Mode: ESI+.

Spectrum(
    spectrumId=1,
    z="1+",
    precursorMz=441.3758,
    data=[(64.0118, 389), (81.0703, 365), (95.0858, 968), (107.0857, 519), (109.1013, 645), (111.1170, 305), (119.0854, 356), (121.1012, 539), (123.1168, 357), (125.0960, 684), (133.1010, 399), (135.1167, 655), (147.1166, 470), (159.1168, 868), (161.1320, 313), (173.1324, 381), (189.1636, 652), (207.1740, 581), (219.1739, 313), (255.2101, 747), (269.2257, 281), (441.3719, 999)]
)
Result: Fragments with one fitting formula: 119.0854 C9H11+, 111.1170 C8H15+, 109.1013 C8H13+, 107.0857 C8H11+, 95.0858 C7H11+, 81.0703 C6H9+. Observed at 8.1 min.

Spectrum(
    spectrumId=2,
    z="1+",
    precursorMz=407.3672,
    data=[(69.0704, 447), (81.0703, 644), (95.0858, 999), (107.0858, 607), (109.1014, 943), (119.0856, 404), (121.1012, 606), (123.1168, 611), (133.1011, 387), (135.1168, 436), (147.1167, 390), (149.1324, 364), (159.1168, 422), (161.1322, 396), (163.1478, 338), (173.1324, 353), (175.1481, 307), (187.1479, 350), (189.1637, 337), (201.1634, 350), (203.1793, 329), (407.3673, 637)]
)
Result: Fragments with one fitting formula: 163.1478 C12H19+, 119.0856 C9H11+, 109.1014 C8H13+, 107.0858 C8H11+, 95.0858 C7H11+, 81.0703 C6H9+, 69.0704 C5H9+. Observed at 8.1 min.

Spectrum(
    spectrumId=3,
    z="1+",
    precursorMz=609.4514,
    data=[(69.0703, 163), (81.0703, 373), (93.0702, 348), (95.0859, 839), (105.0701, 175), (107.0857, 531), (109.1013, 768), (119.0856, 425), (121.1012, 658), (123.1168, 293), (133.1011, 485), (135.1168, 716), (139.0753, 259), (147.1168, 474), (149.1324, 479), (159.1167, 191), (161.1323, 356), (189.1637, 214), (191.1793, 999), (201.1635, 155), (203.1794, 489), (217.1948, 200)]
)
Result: Fragments with one fitting formula: 119.0856 C9H11+, 109.1013 C8H13+, 107.0857 C8H11+, 105.0701 C8H9+, 95.0859 C7H11+, 93.0702 C7H9+, 81.0703 C6H9+, 69.0703 C5H9+. Observed at 8.1 min.

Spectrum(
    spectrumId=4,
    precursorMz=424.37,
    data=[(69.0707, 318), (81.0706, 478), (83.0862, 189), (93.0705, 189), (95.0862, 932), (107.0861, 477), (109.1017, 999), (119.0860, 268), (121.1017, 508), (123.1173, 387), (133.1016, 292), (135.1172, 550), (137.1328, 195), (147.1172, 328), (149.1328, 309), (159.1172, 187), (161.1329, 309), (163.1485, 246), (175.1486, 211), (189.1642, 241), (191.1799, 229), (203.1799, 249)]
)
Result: Fragments with one fitting formula: 163.1485 C12H19+, 137.1328 C10H17+, 119.0860 C9H11+, 109.1017 C8H13+, 107.0861 C8H11+, 95.0862 C7H11+, 93.0705 C7H9+, 83.0862 C6H11+, 81.0706 C6H9+, 69.0707 C5H9+. Observed at 8.1 min.

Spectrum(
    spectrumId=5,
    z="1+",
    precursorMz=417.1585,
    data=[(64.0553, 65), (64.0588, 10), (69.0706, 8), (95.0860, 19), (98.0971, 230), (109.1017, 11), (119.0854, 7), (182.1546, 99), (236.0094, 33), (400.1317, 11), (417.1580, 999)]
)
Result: Fragments with one fitting formula: 98.0971 C6H12N+, 95.0860 C7H11+. Observed at 8.1 min.

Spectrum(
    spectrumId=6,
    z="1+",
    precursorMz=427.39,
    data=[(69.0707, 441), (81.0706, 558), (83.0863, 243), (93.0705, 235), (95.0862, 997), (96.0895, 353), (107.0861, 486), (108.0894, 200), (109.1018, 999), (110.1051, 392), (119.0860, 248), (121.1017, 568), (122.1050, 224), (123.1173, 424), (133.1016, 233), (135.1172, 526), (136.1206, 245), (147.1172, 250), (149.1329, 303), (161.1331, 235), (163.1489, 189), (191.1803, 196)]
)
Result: Fragments with one fitting formula: 163.1489 C12H19+, 119.0860 C9H11+, 109.1018 C8H13+, 107.0861 C8H11+, 95.0862 C7H11+, 93.0705 C7H9+, 83.0863 C6H11+, 81.0706 C6H9+, 69.0707 C5H9+. Observed at 8.1 min.

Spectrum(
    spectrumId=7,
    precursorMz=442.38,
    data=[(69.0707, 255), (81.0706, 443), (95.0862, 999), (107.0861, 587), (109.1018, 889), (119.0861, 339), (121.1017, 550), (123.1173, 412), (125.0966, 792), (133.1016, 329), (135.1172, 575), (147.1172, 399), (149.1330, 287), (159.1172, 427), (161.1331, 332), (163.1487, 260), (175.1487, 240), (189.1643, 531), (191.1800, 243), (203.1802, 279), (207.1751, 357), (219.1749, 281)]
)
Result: Fragments with one fitting formula: 163.1487 C12H19+, 125.0966 C8H13O+, 119.0861 C9H11+, 109.1018 C8H13+, 107.0861 C8H11+, 95.0862 C7H11+, 81.0706 C6H9+, 69.0707 C5H9+. Observed at 8.1 min.

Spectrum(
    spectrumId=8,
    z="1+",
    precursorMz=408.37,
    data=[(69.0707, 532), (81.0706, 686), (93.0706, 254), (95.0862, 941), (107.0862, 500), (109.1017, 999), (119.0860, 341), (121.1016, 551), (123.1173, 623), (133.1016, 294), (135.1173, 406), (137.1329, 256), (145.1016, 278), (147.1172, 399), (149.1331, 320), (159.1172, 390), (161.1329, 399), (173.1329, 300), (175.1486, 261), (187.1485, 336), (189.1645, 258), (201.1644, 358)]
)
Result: Ion formula probably C30H47+. What was isolated is the M+1 isotope of that ion. Observed at 8.1 min.

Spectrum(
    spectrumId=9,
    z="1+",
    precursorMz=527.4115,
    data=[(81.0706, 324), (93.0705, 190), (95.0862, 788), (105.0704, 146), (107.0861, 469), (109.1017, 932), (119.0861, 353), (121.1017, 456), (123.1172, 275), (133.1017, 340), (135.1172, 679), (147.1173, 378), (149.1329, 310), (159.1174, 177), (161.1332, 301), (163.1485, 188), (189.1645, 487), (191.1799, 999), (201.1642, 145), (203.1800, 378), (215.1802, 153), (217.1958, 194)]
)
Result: Fragments with one fitting formula: 163.1485 C12H19+, 119.0861 C9H11+, 109.1017 C8H13+, 107.0861 C8H11+, 105.0704 C8H9+, 95.0862 C7H11+, 93.0705 C7H9+, 81.0706 C6H9+. Observed at 8.1 min.

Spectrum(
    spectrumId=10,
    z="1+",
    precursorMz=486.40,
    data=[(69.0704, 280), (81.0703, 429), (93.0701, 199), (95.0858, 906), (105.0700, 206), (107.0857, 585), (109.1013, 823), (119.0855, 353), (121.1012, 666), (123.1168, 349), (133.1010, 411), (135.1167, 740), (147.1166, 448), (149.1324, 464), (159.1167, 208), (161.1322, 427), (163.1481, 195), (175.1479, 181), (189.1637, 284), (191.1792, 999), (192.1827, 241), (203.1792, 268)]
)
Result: Fragments with one fitting formula: 163.1481 C12H19+, 119.0855 C9H11+, 109.1013 C8H13+, 107.0857 C8H11+, 105.0700 C8H9+, 95.0858 C7H11+, 93.0701 C7H9+, 81.0703 C6H9+, 69.0704 C5H9+. Observed at 8.1 min.

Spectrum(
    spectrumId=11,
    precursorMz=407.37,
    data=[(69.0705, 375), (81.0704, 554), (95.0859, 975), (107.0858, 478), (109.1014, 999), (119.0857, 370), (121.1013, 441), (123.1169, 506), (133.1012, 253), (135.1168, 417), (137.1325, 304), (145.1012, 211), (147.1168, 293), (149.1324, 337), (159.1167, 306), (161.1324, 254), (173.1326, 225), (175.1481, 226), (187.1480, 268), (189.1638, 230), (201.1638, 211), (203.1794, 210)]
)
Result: Fragments with one fitting formula: 137.1325 C10H17+, 119.0857 C9H11+, 109.1014 C8H13+, 107.0858 C8H11+, 95.0859 C7H11+, 81.0704 C6H9+, 69.0705 C5H9+. Observed at 8.1 min.

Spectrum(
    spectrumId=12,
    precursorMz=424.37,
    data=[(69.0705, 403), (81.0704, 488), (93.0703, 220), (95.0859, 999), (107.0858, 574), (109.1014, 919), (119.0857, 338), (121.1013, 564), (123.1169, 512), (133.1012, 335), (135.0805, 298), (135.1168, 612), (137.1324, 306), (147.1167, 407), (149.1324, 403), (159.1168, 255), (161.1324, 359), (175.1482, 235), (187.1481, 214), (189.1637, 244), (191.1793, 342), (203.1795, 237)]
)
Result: Fragments with one fitting formula: 137.1324 C10H17+, 119.0857 C9H11+, 109.1014 C8H13+, 107.0858 C8H11+, 95.0859 C7H11+, 93.0703 C7H9+, 81.0704 C6H9+, 69.0705 C5H9+. Observed at 8.1 min.

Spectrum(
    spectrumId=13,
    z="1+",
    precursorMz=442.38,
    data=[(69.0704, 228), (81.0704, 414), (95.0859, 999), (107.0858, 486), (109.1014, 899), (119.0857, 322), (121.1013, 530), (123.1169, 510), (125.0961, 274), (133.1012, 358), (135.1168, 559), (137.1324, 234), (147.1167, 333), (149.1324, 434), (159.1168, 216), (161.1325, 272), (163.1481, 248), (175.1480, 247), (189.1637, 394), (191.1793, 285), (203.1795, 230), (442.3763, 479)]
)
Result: Fragments with one fitting formula: 163.1481 C12H19+, 137.1324 C10H17+, 119.0857 C9H11+, 109.1014 C8H13+, 107.0858 C8H11+, 95.0859 C7H11+, 81.0704 C6H9+, 69.0704 C5H9+. Observed at 8.1 min.

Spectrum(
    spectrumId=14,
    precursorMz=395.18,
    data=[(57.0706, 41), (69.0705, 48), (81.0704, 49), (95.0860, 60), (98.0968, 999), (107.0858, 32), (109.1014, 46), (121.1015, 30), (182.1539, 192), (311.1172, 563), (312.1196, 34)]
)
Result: Fragments with one fitting formula: 98.0968 C6H12N+, 95.0860 C7H11+. Observed at 8.1 min.

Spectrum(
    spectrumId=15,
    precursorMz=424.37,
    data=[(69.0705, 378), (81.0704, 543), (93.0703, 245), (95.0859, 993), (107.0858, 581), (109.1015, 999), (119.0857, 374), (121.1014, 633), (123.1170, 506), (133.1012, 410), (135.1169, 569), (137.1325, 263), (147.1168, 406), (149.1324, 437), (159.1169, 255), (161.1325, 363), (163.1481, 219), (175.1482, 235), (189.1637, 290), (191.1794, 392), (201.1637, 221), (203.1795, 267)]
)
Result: Fragments with one fitting formula: 163.1481 C12H19+, 137.1325 C10H17+, 119.0857 C9H11+, 109.1015 C8H13+, 107.0858 C8H11+, 95.0859 C7H11+, 93.0703 C7H9+, 81.0704 C6H9+, 69.0705 C5H9+. Observed at 8.2 min.

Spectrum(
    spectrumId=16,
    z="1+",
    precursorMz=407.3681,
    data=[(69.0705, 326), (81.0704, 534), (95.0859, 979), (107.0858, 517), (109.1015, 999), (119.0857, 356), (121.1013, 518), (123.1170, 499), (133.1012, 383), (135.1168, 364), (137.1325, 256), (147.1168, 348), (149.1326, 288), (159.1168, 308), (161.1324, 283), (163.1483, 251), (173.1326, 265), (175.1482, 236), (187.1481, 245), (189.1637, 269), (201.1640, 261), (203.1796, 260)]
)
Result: Fragments with one fitting formula: 163.1483 C12H19+, 137.1325 C10H17+, 119.0857 C9H11+, 109.1015 C8H13+, 107.0858 C8H11+, 95.0859 C7H11+, 81.0704 C6H9+, 69.0705 C5H9+. Observed at 8.2 min.

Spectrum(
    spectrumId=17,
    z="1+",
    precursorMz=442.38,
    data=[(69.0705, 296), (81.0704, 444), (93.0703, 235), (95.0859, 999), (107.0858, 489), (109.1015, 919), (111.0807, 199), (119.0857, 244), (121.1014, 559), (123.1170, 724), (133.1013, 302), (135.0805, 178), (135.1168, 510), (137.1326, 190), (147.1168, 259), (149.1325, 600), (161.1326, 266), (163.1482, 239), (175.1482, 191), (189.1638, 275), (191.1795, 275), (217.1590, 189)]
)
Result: Fragments with one fitting formula: 163.1482 C12H19+, 137.1326 C10H17+, 119.0857 C9H11+, 111.0807 C7H11O+, 109.1015 C8H13+, 107.0858 C8H11+, 95.0859 C7H11+, 93.0703 C7H9+, 81.0704 C6H9+, 69.0705 C5H9+. Observed at 8.2 min.

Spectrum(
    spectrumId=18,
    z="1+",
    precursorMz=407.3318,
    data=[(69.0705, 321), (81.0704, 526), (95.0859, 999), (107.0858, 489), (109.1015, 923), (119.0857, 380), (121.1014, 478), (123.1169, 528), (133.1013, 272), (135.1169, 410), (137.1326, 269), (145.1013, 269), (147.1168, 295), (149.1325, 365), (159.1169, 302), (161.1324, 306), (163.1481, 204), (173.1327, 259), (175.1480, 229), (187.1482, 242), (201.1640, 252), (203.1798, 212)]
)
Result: Fragments with one fitting formula: 163.1481 C12H19+, 137.1326 C10H17+, 119.0857 C9H11+, 109.1015 C8H13+, 107.0858 C8H11+, 95.0859 C7H11+, 81.0704 C6H9+, 69.0705 C5H9+. Observed at 8.2 min.

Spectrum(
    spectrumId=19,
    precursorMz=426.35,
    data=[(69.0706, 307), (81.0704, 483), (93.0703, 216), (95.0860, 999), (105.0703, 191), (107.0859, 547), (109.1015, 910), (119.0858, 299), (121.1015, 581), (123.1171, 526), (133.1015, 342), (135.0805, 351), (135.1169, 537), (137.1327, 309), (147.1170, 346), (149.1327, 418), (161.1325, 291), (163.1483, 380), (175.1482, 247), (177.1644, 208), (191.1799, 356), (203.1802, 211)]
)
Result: Fragments with one fitting formula: 163.1483 C12H19+, 137.1327 C10H17+, 119.0858 C9H11+, 109.1015 C8H13+, 107.0859 C8H11+, 105.0703 C8H9+, 95.0860 C7H11+, 93.0703 C7H9+, 81.0704 C6H9+, 69.0706 C5H9+. Observed at 8.2 min.

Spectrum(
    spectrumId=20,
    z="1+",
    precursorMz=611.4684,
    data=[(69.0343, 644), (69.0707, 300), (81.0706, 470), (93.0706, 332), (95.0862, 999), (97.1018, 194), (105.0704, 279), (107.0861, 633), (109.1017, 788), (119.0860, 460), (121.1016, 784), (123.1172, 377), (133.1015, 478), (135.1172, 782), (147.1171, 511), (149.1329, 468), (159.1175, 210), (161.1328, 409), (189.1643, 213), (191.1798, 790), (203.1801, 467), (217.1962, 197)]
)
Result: Fragments with one fitting formula: 119.0860 C9H11+, 109.1017 C8H13+, 107.0861 C8H11+, 105.0704 C8H9+, 97.1018 C7H13+, 95.0862 C7H11+, 93.0706 C7H9+, 81.0706 C6H9+, 69.0707 C5H9+, 69.0343 C4H5O+. Observed at 8.2 min.

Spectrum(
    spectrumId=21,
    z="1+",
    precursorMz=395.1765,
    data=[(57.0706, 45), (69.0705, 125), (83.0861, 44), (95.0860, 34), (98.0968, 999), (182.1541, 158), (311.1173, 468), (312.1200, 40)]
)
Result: Fragments with one fitting formula: 98.0968 C6H12N+, 69.0705 C5H9+. Observed at 8.2 min.

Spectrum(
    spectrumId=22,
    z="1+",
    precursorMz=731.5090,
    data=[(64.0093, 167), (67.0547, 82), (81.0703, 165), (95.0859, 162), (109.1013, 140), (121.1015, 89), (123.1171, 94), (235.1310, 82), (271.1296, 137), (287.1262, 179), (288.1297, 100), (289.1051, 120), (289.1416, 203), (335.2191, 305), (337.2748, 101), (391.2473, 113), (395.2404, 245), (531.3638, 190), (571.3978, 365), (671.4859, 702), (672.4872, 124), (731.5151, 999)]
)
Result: Fragments with one fitting formula: 109.1013 C8H13+, 95.0859 C7H11+, 81.0703 C6H9+, 67.0547 C5H7+. Observed at 8.2 min.

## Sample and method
Species: Euphorbiaceae
Mass spectrometer: Q-Exactive Plus
Preparation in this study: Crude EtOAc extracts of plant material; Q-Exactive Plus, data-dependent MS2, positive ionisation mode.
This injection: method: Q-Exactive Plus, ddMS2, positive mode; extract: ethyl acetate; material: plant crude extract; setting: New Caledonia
Dataset: New Caledonian Euphorbiaceae part1
MassIVE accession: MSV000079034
